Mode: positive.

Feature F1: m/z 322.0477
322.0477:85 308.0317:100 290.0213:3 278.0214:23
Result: Formula candidates: C14H13NO6P+ (100% of fragment height); C15H13ClNO5+ (100% of fragment height). Retention 10.2 min.

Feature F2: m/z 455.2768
455.2776:100[C26H40NaO5+ precursor] 414.2157:4 413.2127:1 329.1727:2[C18H26NaO4+] 329.1363:11[C17H22NaO5+] 315.1566:47[C17H24NaO4+] 189.0161:8[C8H6NaO4+] 181.1202:4[C9H18NaO2+] 172.1158:1 171.0056:9 163.0730:2[C8H12NaO2+] 142.9389:6 141.1276:12[C9H17O+] 87.0443:2 85.0650:2[C5H9O+] 57.0704:3[C4H9+]
Result: Ion C26H40NaO5+, likely [M+Na]+ of C26H40O5; structure open. Confidence 0.82. Retention 10.5 min.

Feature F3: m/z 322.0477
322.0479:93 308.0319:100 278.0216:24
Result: Formula candidates: C14H13NO6P+ (100% of fragment height). Retention 9.9 min.

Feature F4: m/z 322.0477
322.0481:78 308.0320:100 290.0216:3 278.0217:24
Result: Formula candidates: C14H13NO6P+ (100% of fragment height); C15H13ClNO5+ (100% of fragment height). Retention 10.3 min.

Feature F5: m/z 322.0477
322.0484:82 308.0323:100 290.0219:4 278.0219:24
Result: Formula candidates: C14H13NO6P+ (100% of fragment height); C15H13ClNO5+ (100% of fragment height). Retention 10.4 min.

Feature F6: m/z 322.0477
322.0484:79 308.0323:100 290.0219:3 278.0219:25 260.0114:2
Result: Formula candidates: C14H13NO6P+ (100% of fragment height); C15H13ClNO5+ (100% of fragment height). Retention 10.5 min.

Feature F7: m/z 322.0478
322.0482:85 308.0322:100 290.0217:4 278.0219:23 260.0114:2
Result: Formula candidates: C14H13NO6P+ (100% of fragment height); C15H13ClNO5+ (100% of fragment height). Retention 10.6 min.

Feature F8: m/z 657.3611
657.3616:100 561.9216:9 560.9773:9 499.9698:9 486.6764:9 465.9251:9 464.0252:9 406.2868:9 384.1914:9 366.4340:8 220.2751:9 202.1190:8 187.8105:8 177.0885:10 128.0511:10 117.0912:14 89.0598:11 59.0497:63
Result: Tentative composition C35H54NaO10+. This scan alone may not settle the call. Retention 10.4 min.

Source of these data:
Sample origin: Methylobacter tundripaludum
MS platform: Q-Exactive
Preparation in this study: Q-Exactive LC-MS/MS with collision energy 15 or stepped; HPLC fractions of extract re-analysed.
Run details: genotype: wild type; treatment: 15N-labelled nitrogen source
Title: Methylobacter Natural Product Discovery
Keywords: Natural Products, Mass spectrometry, MS/MS, Discovery
